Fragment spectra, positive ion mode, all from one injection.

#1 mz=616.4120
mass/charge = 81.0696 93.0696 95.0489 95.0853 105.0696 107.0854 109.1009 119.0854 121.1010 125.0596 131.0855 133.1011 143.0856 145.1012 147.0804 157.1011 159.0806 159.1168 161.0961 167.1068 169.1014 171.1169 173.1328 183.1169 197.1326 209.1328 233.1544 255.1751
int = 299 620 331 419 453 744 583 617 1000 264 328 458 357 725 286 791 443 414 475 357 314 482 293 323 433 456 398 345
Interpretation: Low-mass fragments fit 173.1328 C13H17+, 171.1169 C13H15+, 169.1014 C13H13+, 167.1068 C10H15O2+, 159.1168 C12H15+, 157.1011 C12H13+, 145.1012 C11H13+, 143.0856 C11H11+, 133.1011 C10H13+, 131.0855 C10H11+, 125.0596 C7H9O2+, 121.1010 C9H13+, 119.0854 C9H11+, 109.1009 C8H13+, 107.0854 C8H11+, 105.0696 C8H9+, 95.0853 C7H11+, 95.0489 C6H7O+, 93.0696 C7H9+, 81.0696 C6H9+. Formula: undetermined. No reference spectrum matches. It comes off at 13.1 min.

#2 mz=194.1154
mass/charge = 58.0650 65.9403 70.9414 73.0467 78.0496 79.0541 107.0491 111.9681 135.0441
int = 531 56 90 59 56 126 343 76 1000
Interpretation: Ion formula C9H17NNaO2+; adduct and structure open. Another ion of the same compound would help confirm this. Much of the strong signal is not assigned to this ion. It comes off at 13.3 min.

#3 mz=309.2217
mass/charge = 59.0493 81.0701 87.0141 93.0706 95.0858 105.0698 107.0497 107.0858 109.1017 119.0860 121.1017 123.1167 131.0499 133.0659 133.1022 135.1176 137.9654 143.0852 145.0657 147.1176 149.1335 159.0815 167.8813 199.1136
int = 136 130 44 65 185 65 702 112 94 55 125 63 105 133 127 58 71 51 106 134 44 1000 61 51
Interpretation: Low-mass fragments fit 143.0852 C11H11+, 123.1167 C9H15+, 107.0858 C8H11+, 105.0698 C8H9+, 95.0858 C7H11+, 81.0701 C6H9+, 59.0493 C3H7O+. Formula: undetermined. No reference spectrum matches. It comes off at 13.2 min.

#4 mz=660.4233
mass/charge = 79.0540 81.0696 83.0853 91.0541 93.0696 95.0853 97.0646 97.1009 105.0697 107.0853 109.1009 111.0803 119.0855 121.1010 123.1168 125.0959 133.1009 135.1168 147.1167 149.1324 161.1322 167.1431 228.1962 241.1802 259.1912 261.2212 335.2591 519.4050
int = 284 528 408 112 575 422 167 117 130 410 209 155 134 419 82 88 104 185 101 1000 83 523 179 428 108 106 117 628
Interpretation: Best ion formula, uncertain: C34H63NO9P+. It comes off at 13.1 min.
Assigned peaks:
  79.0540 C6H7+
  81.0696 C6H9+
  83.0853 C6H11+
  91.0541 C7H7+
  93.0696 C7H9+
  95.0853 C7H11+
  97.0646 C6H9O+
  97.1009 C7H13+
  105.0697 C8H9+
  107.0853 C8H11+
  109.1009 C8H13+
  111.0803 C7H11O+
  119.0855 C9H11+
  121.1010 C9H13+
  123.1168 C9H15+
  125.0959 C8H13O+
  133.1009 C10H13+
  135.1168 C10H15+
  147.1167 C11H15+
  149.1324 C11H17+
  161.1322 C12H17+
  167.1431 C11H19O+
  228.1962 C13H26NO2+
  241.1802 C14H25O3+
  261.2212 C18H29O+
  519.4050 C32H55O5+ (loss of C2H8NO4P)

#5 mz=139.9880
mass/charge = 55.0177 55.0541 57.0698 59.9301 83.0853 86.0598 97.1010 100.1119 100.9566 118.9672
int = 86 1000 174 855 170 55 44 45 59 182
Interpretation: Likely inorganic or metal-containing ion. A better scan would help confirm this. It comes off at 13.2 min.

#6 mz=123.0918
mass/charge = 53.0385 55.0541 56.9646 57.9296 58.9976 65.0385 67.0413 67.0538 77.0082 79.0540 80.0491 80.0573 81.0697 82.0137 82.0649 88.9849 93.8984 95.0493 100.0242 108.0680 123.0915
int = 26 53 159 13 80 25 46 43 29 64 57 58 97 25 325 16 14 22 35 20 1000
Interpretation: Low-mass fragments fit 82.0649 C5H8N+, 81.0697 C6H9+, 80.0491 C5H6N+, 79.0540 C6H7+, 67.0538 C5H7+, 65.0385 C5H5+, 55.0541 C4H7+, 53.0385 C4H5+. Formula: undetermined. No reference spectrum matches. It comes off at 13.2 min.

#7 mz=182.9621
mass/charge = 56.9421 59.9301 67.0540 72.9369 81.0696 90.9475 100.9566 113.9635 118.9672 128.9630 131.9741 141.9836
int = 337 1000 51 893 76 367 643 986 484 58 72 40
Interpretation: Likely inorganic or metal-containing ion. It comes off at 13.2 min.

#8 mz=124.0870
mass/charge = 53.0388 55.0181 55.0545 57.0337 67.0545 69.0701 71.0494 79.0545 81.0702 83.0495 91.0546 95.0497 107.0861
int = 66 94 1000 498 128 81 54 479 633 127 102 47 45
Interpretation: C6H10N3+; most likely C6H9N3 as [M+H]+. No structure assigned. It comes off at 13.3 min.

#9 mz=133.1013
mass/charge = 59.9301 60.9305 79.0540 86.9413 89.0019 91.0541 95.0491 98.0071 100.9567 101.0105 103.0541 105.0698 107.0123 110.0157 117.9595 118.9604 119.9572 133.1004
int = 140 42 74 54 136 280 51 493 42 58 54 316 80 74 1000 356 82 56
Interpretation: Ion formula C10H13+; adduct and structure open. May be an in-source fragment. Much of the strong signal is not assigned to this ion. It comes off at 13.0 min.

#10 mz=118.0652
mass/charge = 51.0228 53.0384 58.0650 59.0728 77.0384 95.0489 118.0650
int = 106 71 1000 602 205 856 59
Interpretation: Ion formula C8H8N+; adduct and structure open. It comes off at 13.2 min.

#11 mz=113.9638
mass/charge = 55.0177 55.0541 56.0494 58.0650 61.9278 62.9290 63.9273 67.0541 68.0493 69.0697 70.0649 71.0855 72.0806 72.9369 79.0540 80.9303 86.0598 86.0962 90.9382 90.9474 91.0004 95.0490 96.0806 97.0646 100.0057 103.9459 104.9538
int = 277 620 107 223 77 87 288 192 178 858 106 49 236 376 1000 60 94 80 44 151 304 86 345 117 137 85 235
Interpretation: Formula: undetermined. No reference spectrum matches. It comes off at 13.3 min.

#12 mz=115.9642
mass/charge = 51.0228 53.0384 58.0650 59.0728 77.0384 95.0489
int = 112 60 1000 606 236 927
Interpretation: Formula: undetermined. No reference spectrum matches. It comes off at 13.2 min.

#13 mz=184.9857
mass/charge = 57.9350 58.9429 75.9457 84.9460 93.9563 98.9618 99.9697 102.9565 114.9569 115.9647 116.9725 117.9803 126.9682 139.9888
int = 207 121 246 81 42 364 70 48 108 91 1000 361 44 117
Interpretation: Likely inorganic or metal-containing ion. It comes off at 13.1 min.

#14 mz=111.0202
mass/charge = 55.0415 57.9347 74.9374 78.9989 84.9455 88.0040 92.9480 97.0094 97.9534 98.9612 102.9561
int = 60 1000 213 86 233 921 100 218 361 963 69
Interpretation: Likely inorganic or metal-containing ion. It comes off at 13.1 min.

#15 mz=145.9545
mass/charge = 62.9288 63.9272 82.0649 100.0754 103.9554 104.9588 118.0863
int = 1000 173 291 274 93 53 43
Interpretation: Formula: undetermined. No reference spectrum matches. It comes off at 13.0 min.

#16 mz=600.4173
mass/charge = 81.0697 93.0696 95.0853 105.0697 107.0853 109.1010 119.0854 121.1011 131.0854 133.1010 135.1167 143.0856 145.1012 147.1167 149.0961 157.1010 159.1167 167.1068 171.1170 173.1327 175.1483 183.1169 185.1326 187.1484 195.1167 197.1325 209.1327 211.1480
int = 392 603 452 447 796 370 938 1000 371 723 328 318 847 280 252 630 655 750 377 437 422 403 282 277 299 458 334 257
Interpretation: Low-mass fragments fit 173.1327 C13H17+, 171.1170 C13H15+, 167.1068 C10H15O2+, 159.1167 C12H15+, 157.1010 C12H13+, 149.0961 C10H13O+, 147.1167 C11H15+, 145.1012 C11H13+, 143.0856 C11H11+, 135.1167 C10H15+, 133.1010 C10H13+, 131.0854 C10H11+, 121.1011 C9H13+, 119.0854 C9H11+, 109.1010 C8H13+, 107.0853 C8H11+, 105.0697 C8H9+, 95.0853 C7H11+, 93.0696 C7H9+, 81.0697 C6H9+. Ranked ion formulas (unconfirmed): C36H59NO4P+ (100% of fragment height). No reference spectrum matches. It comes off at 13.1 min.

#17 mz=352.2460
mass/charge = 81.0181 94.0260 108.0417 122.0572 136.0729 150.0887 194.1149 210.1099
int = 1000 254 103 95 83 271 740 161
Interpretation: C18H35NNaO4+; most likely C18H35NO4 as [M+Na]+. No structure assigned. It comes off at 13.3 min.
Assigned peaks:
  81.0181 CH5O4+
  94.0260 C3H5NNaO+
  108.0417 C4H7NNaO+
  122.0572 C5H9NNaO+
  136.0729 C6H11NNaO+
  150.0887 C7H13NNaO+
  194.1149 C9H17NNaO2+ (loss of C9H18O2)
  210.1099 C9H17NNaO3+ (loss of C9H18O)
Candidates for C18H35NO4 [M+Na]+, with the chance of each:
  CCCCCCCCC1OOC(CCCCCCCC(N)=O)O1 (in silico) 0.19
  other 0.81

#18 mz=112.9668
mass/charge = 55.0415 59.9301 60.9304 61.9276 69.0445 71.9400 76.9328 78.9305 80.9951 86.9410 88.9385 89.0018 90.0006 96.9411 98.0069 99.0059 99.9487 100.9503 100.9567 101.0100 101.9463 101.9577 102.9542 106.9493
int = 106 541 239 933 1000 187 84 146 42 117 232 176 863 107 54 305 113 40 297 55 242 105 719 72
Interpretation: Likely inorganic or metal-containing ion. It comes off at 13.1 min.

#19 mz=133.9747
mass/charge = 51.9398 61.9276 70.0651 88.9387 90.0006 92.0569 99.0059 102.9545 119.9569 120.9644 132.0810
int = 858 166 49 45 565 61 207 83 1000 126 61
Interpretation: Likely inorganic or metal-containing ion. It comes off at 13.0 min.

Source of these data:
Species: Piper
Mass spectrometer: Orbitrap ID-X
Preparation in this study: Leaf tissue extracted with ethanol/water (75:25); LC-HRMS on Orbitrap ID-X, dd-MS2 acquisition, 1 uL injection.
Extract: ethanol/water 75:25
Method: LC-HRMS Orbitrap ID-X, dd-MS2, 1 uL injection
Material: leaf
Data set: Piper Plants LC-HRMS Screening
Repository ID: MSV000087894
